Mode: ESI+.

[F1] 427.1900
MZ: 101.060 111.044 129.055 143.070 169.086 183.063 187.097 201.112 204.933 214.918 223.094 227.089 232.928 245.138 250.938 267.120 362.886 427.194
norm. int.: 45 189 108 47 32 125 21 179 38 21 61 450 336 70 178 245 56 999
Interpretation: By mass alone: 143.070 C7H11O3+, 129.055 C6H9O3+, 111.044 C6H7O2+, 101.060 C5H9O2+. tR 13.2 min.

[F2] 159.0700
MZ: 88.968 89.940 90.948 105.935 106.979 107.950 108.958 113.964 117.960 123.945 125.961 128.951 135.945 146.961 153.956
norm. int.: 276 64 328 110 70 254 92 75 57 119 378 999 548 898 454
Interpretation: Reads as inorganic or metal-containing ion. tR 13.3 min.

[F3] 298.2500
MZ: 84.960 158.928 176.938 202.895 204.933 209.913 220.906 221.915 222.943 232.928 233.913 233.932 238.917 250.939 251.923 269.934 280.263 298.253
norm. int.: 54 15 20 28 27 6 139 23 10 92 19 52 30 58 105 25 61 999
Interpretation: Reads as inorganic or metal-containing ion. tR 13.2 min.

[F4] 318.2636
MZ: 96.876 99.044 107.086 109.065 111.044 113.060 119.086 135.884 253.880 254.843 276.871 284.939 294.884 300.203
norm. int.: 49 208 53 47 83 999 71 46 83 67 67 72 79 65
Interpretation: Candidate ion formulas, none certain: C17H36NO4+ (score 0.55, explains 55%). If C17H36NO4+: fragment formulas: 119.086 C9H11+, 113.060 C6H9O2+, 111.044 C6H7O2+, 109.065 C7H9O+, 107.086 C8H11+, 99.044 C5H7O2+. tR 13.3 min.

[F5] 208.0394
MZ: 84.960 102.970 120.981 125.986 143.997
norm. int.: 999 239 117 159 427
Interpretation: Probably not a sample metabolite as such: calcium adduct ion, CaC7H10N3O2+. tR 13.2 min.

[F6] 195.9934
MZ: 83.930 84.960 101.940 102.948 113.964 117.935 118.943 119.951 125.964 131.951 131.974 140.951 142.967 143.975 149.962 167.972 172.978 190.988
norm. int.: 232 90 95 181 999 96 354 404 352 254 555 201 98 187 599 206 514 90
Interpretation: Reads as inorganic or metal-containing ion. tR 13.2 min.

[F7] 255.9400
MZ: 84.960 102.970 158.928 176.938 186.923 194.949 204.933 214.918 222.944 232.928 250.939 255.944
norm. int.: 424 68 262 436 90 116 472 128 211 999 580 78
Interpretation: Reads as inorganic or metal-containing ion. tR 13.2 min.

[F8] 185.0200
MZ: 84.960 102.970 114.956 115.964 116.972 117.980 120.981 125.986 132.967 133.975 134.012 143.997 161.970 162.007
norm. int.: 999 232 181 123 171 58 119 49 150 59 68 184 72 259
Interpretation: Reads as inorganic or metal-containing ion. tR 13.3 min.

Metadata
Source given for the study: environmental samples
Mass spectrometer: Q Exactive
Study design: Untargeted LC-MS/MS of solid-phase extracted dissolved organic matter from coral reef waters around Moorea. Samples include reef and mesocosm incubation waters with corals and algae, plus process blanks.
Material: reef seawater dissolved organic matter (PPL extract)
Setting: coral reef, Moorea
Extract: solid-phase extraction (PPL)
Title: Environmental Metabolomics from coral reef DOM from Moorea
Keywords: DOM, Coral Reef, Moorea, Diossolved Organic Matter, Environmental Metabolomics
